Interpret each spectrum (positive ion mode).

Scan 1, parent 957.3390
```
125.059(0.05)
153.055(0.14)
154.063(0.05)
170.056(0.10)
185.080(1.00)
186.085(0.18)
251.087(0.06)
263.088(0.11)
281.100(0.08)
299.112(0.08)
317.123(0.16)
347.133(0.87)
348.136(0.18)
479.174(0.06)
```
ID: C40H61O26+; most likely C20H30O13 as [2M+H]+. No structure assigned. This ion alone may not settle the call. Elutes at 132 s.
Assigned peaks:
125.059: C7H9O2+
153.055: C8H9O3+
185.080: C9H13O4+
251.087: C20H11+
263.088: C14H15O5+
281.100: C14H17O6+
299.112: C14H19O7+
317.123: C14H21O8+
347.133: C15H23O9+

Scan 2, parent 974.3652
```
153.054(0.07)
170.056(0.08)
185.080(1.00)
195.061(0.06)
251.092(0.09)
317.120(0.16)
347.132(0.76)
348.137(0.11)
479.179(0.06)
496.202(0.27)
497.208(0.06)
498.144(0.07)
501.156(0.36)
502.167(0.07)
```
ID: C40H64NO26+; most likely C20H30O13 as [2M+NH4]+. No structure assigned. This ion alone may not settle the call. Elutes at 132 s.
Assigned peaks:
153.054: C8H9O3+
185.080: C9H13O4+
251.092: C13H15O5+
317.120: C14H21O8+
347.132: C15H23O9+

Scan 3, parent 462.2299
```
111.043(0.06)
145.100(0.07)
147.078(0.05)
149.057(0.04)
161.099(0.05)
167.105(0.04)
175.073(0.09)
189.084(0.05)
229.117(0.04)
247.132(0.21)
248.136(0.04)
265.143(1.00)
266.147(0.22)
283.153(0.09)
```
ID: Tentatively dihydrophaseic acid 4-O-glucoside, CC(C=CC1(O)C2(C)COC1(C)CC(OC1OC(CO)C(O)C(O)C1O)C2)=CC(=O)O or a related isomer (C21H32O10, [M+NH4]+). Elutes at 149 s.
Possible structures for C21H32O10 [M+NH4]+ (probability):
dihydrophaseic acid 4-O-glucoside, CC(C=CC1(O)C2(C)COC1(C)CC(OC1OC(CO)C(O)C(O)C1O)C2)=CC(=O)O: 0.40
CC1C2(OC3OC(CO)C(O)C(O)C3O)CC34CC(=O)OC3(CC(O)C4C)C1(C)CO2: 0.11
something else: 0.49
Assigned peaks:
111.043: C6H7O2+
145.100: C11H13+
149.057: C9H9O2+
167.105: C10H15O2+
175.073: C11H11O2+
247.132: C15H19O3+
265.143: C15H21O4+
283.153: C15H23O5+

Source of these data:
Sample origin: Homo sapiens
Mass spectrometer: maXis
Preparation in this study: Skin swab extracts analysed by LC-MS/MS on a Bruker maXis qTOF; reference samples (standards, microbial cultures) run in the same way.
Material: skin swab
Title: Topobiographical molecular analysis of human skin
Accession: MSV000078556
